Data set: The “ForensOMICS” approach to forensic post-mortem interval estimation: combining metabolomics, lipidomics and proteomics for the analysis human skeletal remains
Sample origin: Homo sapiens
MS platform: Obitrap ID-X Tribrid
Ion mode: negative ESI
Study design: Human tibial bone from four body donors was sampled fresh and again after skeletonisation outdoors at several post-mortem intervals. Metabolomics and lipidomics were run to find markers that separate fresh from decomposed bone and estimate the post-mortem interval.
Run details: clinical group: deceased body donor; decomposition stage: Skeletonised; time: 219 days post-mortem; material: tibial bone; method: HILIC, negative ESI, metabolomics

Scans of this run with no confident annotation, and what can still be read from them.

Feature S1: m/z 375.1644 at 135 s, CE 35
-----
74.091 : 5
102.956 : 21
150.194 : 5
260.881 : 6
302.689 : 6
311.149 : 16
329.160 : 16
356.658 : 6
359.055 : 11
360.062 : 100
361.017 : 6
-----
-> Tentative composition C17H27O9-. This scan alone may not settle the call. The spectrum may be mixed.

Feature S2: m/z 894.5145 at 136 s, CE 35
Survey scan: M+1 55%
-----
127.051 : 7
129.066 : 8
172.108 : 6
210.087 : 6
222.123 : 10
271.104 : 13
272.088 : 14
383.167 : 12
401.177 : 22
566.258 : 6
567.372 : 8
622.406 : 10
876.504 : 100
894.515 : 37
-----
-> Tentative composition C43H72N7O13-.
Chance of each structure for C43H73N7O13 [M-H]-: Verucopeptin, CCC(C)CC(C)CC(C)C=C(C)C1OC(O)(C(C)(O)C(=O)NC2C(=O)N3NCCCC3C(=O)N(O)CC(=O)N(C)CC(=O)NCC(=O)N(C)CC(=O)OC2C(C)C)CCC1OC (0.27); something else (0.73)
Peak formulas, by exact mass: 127.051 = C5H7N2O2-; 129.066 = C5H9N2O2-; 172.108 = C7H14N3O2-; 210.087 = C9H12N3O3-; 222.123 = C11H16N3O2-; 876.504 = C43H70N7O12-; 894.515 = C43H72N7O13- (precursor)

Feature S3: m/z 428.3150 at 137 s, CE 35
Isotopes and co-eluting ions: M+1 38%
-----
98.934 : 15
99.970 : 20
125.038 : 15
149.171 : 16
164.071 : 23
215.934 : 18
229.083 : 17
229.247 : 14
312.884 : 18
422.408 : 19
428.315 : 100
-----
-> Composition C27H42NO3-; not identified further. This scan alone may not settle the call.

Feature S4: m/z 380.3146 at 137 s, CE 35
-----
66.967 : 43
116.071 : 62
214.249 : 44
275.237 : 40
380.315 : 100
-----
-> Likely formula C23H43NO3 ([M-H]-, ion C23H42NO3-). This scan alone may not settle the call. The spectrum may be mixed.
Peak formulas, by exact mass: 116.071 = C5H10NO2-; 275.237 = C19H31O-; 380.315 = C23H42NO3- (precursor)

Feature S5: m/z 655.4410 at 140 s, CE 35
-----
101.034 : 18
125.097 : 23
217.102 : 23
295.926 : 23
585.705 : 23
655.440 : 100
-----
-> Composition C36H63O10-; not identified further. This scan alone may not settle the call. The spectrum may be mixed.

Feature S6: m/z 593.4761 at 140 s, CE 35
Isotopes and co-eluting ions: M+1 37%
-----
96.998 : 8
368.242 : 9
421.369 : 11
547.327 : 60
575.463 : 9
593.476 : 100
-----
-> Composition C36H65O6-; not identified further. This scan alone may not settle the call.

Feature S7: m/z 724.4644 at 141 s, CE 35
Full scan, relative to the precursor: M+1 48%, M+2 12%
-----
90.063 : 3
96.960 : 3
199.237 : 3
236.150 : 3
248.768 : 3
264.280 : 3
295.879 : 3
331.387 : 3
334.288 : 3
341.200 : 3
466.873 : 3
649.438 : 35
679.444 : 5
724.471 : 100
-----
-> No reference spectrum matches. Tentative formulas, best first: C39H66NO11- 0.41; C36H70NO11S- 0.22. Losses from the precursor: CH3NO to 679.444.

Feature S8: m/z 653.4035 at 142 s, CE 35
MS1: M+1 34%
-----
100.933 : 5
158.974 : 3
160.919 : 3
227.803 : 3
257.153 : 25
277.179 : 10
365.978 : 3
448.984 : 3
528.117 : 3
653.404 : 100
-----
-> Likely formula C39H58O8 ([M-H]-, ion C39H57O8-). This scan alone may not settle the call.
Chance of each structure for C39H58O8 [M-H]-: CC(C)(C)c1cc(C=CC(=O)OCC(CO)(CO)COC(=O)CCc2cc(C(C)(C)C)c(O)c(C(C)(C)C)c2)cc(C(C)(C)C)c1O (in silico) (0.15); something else (0.85)
Peak formulas, by exact mass: 257.153 = C17H21O2-; 277.179 = C17H25O3-; 653.404 = C39H57O8- (precursor)
